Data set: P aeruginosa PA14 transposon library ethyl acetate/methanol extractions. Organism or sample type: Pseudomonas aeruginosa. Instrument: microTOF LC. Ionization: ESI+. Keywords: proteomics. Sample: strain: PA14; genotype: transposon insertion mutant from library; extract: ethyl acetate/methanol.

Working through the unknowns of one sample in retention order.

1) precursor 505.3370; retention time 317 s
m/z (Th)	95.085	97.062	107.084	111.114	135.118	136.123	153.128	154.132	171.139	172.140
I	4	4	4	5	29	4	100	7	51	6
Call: [M+H]+ of C26H48O9; probably Rha-C10-C10, CCCCCCCC(CC(=O)O)OC(=O)CC(CCCCCCC)OC1OC(C)C(O)C(O)C1O or a near isomer. Class: Fatty Acyls. Confidence 0.79.
Possible structures for C26H48O9 [M+H]+ (probability): Rha-C10-C10, CCCCCCCC(CC(=O)O)OC(=O)CC(CCCCCCC)OC1OC(C)C(O)C(O)C1O, p=0.79 | something else, p=0.21
Assigned peaks: 135.118: C10H15+ | 153.128: C10H17O+ | 171.139: C10H19O2+

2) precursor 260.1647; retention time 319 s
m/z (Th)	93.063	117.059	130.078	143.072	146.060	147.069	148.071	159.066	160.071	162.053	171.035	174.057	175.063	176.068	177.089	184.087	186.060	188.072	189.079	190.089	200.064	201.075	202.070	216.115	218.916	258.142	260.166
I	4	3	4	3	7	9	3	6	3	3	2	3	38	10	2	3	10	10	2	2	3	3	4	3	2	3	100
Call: Ion C16H22NO2+, likely [M+H]+ of C16H21NO2; structure open. Confidence 0.74.
Possible structures for C16H21NO2 [M+H]+ (probability): 2-heptyl-3-hydroxy-4(1H)-Quinolone, CCCCCCCc1nc2ccccc2c(O)c1O, p=0.37 | something else, p=0.63
Assigned peaks: 146.060: C9H8NO+ | 177.089: C11H13O2+ | 188.072: C11H10NO2+ | 260.166: precursor

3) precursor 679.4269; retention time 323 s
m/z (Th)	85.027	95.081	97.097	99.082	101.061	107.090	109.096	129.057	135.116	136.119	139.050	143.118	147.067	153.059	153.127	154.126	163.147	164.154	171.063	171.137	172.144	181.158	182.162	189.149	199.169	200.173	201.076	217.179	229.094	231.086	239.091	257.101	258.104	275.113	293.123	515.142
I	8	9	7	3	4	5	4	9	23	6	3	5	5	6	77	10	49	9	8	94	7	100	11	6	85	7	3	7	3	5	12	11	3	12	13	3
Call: Tentatively CCCCCCCCCC(CC(=O)OC(CCCCCCC)CC(=O)O)OC1OC(C)C(O)C(O)C1OC1OC(C)C(O)C(O)C1O or a related isomer (C34H62O13, [M+H]+). Class: Fatty Acyls. Confidence 0.52.
Possible structures for C34H62O13 [M+H]+ (probability): CCCCCCCCCC(CC(=O)OC(CCCCCCC)CC(=O)O)OC1OC(C)C(O)C(O)C1OC1OC(C)C(O)C(O)C1O, p=0.18 | CCCCCCCCCC(CC(=O)O)OC(=O)CC(CCCCCCC)OC1OC(C)C(O)C(O)C1OC1OC(C)C(O)C(O)C1O, p=0.14 | something else, p=0.68
Assigned peaks: 85.027: C4H5O2+ | 101.061: C5H9O2+ | 135.116: C10H15+ | 147.067: C6H11O4+ | 153.127: C10H17O+ | 163.147: C12H19+ | 171.063: C8H11O4+ | 171.137: C10H19O2+ | 181.158: C12H21O+ | 189.149: C10H21O3+ | 199.169: C12H23O2+ | 217.179: C12H25O3+ | 231.086: C10H15O6+ | 239.091: C12H15O5+ | 257.101: C12H17O6+ | 275.113: C12H19O7+ | 293.123: C12H21O8+

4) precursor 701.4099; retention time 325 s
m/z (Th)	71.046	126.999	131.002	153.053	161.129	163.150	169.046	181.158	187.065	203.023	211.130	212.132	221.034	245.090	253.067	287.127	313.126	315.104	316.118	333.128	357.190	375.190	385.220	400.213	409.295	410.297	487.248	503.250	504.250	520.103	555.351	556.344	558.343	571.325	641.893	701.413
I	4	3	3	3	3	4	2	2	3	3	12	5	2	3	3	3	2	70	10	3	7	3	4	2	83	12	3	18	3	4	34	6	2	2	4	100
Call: Tentatively CCCCCCCCCC(CC(=O)O)OC(=O)CC(CCCCCCC)OC1OC(C)C(O)C(O)C1OC1OC(C)C(O)C(O)C1O or a related isomer (C34H62O13, [M+Na]+). Class: Fatty Acyls. Confidence 0.52.
Possible structures for C34H62O13 [M+Na]+ (probability): CCCCCCCCCC(CC(=O)O)OC(=O)CC(CCCCCCC)OC1OC(C)C(O)C(O)C1OC1OC(C)C(O)C(O)C1O, p=0.38 | something else, p=0.62
Assigned peaks: 163.150: C12H19+ | 555.351: C28H52NaO9+ | 701.413: precursor

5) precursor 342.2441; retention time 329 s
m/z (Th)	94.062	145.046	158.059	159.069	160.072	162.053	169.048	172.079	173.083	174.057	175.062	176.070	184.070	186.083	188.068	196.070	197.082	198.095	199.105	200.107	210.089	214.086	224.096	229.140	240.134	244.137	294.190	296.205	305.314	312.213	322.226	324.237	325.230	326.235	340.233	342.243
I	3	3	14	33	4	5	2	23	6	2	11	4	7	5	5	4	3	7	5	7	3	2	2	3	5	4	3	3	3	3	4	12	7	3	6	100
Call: Ion formula C22H32NO2+; adduct and structure open.

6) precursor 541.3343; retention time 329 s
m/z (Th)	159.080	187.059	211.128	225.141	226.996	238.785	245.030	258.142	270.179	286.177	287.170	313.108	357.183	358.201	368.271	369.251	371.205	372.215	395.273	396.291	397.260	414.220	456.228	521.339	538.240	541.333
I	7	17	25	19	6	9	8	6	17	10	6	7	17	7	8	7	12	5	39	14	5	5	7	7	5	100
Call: Ion C27H50NaO9+, likely [M+Na]+ of C27H50O9; structure open. This scan alone may not settle the call. Confidence 0.83.
Possible structures for C27H50O9 [M+Na]+ (probability): CCCCCCCCC(CC(=O)OC(CCCCCCC)CC(=O)O)OC1OC(C)C(O)C(O)C1O, p=0.05 | CCCCCCCCC(CC(=O)O)OC(=O)CC(CCCCCCC)OC1OC(C)C(O)C(O)C1O (in silico), p=0.05 | something else, p=0.90
Assigned peaks: 159.080: C11H11O+ | 211.128: C10H20NaO3+ | 369.251: C17H37O8+ | 395.273: C21H40NaO5+ | 541.333: precursor

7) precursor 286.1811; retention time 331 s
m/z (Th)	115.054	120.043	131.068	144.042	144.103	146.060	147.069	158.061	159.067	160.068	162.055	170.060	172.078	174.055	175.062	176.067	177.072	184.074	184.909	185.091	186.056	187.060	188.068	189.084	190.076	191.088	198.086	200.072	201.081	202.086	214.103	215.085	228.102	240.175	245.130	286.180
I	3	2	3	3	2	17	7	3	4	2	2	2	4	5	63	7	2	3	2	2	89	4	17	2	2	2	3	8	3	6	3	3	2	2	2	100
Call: Probably not a sample metabolite as such: calcium adduct ion, CaC15H29NNa+. Confidence 0.79.

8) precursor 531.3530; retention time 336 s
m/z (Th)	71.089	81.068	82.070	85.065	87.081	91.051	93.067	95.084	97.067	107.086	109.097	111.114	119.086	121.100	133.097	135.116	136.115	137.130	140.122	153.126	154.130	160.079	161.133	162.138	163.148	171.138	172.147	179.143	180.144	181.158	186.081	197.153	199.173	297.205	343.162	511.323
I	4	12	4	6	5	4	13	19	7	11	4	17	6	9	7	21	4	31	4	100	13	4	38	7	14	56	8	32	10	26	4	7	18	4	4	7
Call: Ion C28H51O9+, likely [M+H]+ of C28H50O9; structure open. Class: Fatty Acyls. Confidence 0.91.
Possible structures for C28H50O9 [M+H]+ (probability): CCCCCCC=CCC(CC(=O)OC(CCCCCCC)CC(=O)O)OC1OC(C)C(O)C(O)C1O, p=0.30 | CCCCCCC=CCC(CC(=O)O)OC(=O)CC(CCCCCCC)OC1OC(C)C(O)C(O)C1O (in silico), p=0.05 | something else, p=0.65
Assigned peaks: 81.068: C6H9+ | 85.065: C5H9O+ | 87.081: C5H11O+ | 95.084: C7H11+ | 107.086: C8H11+ | 119.086: C9H11+ | 121.100: C9H13+ | 135.116: C10H15+ | 153.126: C10H17O+ | 161.133: C12H17+ | 163.148: C12H19+ | 171.138: C10H19O2+ | 179.143: C12H19O+ | 181.158: C12H21O+ | 197.153: C12H21O2+

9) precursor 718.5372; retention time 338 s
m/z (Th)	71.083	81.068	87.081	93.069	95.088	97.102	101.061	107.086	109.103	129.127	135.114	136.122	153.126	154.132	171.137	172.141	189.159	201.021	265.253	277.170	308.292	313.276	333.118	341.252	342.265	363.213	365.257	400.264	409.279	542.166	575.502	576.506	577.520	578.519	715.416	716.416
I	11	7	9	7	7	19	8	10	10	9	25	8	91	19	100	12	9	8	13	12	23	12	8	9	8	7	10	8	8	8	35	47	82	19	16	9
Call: Likely the lipid PE 34:1 (C39H76NO8P, [M+H]+). Confidence 0.71.
Assigned peaks: 81.068: C6H9+ | 87.081: C5H11O+ | 93.069: C7H9+ | 97.102: C7H13+ | 101.061: C5H9O2+ | 107.086: C8H11+ | 109.103: C8H13+ | 129.127: C8H17O+ | 153.126: C10H17O+ | 171.137: C10H19O2+ | 265.253: C18H33O+ | 308.292: C20H38NO+ | 342.265: C19H36NO4+ | 400.264: C21H39NO4P+ | 576.506: C33H71NO4P+ | 577.520: C37H69O4+

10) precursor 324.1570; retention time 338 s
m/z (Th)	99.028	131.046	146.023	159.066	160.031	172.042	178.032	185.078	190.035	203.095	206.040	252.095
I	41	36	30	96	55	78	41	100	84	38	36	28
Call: Best ion formula, uncertain: C15H22N3O5+. This spectrum alone may not be enough to confirm it. Confidence 0.54.
Assigned peaks: 131.046: C4H7N2O3+ | 159.066: C7H11O4+

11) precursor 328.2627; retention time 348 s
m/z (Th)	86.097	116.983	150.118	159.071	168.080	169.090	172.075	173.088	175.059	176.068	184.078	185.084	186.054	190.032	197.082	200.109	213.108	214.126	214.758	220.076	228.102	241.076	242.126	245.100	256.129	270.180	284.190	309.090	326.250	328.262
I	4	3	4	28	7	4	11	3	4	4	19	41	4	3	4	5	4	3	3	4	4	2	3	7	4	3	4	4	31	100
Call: Best ion formula, uncertain: C22H34NO+. This scan alone may not settle the call.

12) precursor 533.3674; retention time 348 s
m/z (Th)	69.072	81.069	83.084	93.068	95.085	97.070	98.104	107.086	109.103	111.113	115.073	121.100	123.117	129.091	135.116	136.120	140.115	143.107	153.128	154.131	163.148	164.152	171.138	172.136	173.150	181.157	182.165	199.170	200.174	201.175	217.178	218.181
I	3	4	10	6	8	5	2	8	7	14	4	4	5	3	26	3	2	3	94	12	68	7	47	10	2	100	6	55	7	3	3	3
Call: Tentatively CCCCCCCCCC(CC(=O)OC(CCCCCCC)CC(=O)O)OC1OC(C)C(O)C(O)C1O or a related isomer (C28H52O9, [M+H]+). Class: Fatty Acyls. Confidence 0.52.
Possible structures for C28H52O9 [M+H]+ (probability): CCCCCCCCCC(CC(=O)OC(CCCCCCC)CC(=O)O)OC1OC(C)C(O)C(O)C1O, p=0.26 | CCCCCCCCCC(CC(=O)O)OC(=O)CC(CCCCCCC)OC1OC(C)C(O)C(O)C1O, p=0.18 | something else, p=0.56
Assigned peaks: 81.069: C6H9+ | 83.084: C6H11+ | 93.068: C7H9+ | 95.085: C7H11+ | 107.086: C8H11+ | 121.100: C9H13+ | 123.117: C9H15+ | 135.116: C10H15+ | 153.128: C10H17O+ | 163.148: C12H19+ | 171.138: C10H19O2+ | 181.157: C12H21O+ | 199.170: C12H23O2+

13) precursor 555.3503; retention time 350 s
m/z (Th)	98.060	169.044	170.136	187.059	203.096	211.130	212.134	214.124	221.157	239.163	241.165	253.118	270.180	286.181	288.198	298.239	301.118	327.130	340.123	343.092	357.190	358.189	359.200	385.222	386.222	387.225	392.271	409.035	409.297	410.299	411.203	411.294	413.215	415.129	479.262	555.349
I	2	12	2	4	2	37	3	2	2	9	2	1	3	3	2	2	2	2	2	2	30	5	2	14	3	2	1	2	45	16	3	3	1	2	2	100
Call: Tentatively CCCCCCCCCC(CC(=O)O)OC(=O)CC(CCCCCCC)OC1OC(C)C(O)C(O)C1O or a related isomer (C28H52O9, [M+Na]+). Class: Fatty Acyls. Confidence 0.52.
Possible structures for C28H52O9 [M+Na]+ (probability): CCCCCCCCCC(CC(=O)O)OC(=O)CC(CCCCCCC)OC1OC(C)C(O)C(O)C1O, p=0.40 | CCCCCCCCCC(CC(=O)OC(CCCCCCC)CC(=O)O)OC1OC(C)C(O)C(O)C1O, p=0.15 | something else, p=0.45
Assigned peaks: 211.130: C10H20NaO3+ | 359.200: C16H32NaO7+ | 411.203: C19H32NaO8+ | 555.349: precursor

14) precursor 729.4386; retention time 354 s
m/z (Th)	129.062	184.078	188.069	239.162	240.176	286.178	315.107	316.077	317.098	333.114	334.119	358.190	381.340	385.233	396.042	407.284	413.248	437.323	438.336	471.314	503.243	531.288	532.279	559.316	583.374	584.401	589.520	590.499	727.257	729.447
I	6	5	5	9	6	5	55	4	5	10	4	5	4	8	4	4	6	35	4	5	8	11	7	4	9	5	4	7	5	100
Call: Ion C36H66NaO13+, likely [M+Na]+ of C36H66O13; structure open. This scan alone may not settle the call. Confidence 0.79.
Possible structures for C36H66O13 [M+Na]+ (probability): CCCCCCCCCCCC(CC(=O)OC(CCCCCCC)CC(=O)O)OC1OC(C)C(O)C(O)C1OC1OC(C)C(O)C(O)C1O (in silico), p=0.14 | something else, p=0.86
Assigned peaks: 381.340: C24H45O3+ | 407.284: C24H39O5+ | 471.314: C22H47O10+ | 559.316: C28H47O11+ | 583.374: C28H55O12+ | 729.447: precursor

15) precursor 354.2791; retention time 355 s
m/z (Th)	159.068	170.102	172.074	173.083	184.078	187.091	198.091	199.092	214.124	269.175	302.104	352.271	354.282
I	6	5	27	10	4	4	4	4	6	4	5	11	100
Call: Best ion formula, uncertain: C24H36NO+. Class: Quinolines and derivatives. Confidence 0.61.
Possible structures for C24H35NO [M+H]+ (probability): CCCCCC=CCCCCCCCCc1cc(=O)c2ccccc2[nH]1 (in silico), p=0.09 | 1-methyl-2-[(Z)-tetradec-5-enyl]quinolin-4-one, CCCCCCCCC=CCCCCc1cc(=O)c2ccccc2n1C, p=0.03 | 1-methyl-2-tetradec-13-enylquinolin-4-one, C=CCCCCCCCCCCCCc1cc(=O)c2ccccc2n1C, p=0.03 | something else, p=0.85
Assigned peaks: 172.074: C11H10NO+ | 198.091: C13H12NO+ | 214.124: C14H16NO+ | 354.282: precursor

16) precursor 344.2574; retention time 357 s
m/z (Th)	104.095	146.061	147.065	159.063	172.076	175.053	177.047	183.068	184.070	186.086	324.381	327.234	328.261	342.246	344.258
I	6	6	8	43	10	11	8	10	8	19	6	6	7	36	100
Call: Best ion formula, uncertain: C22H34NO2+.
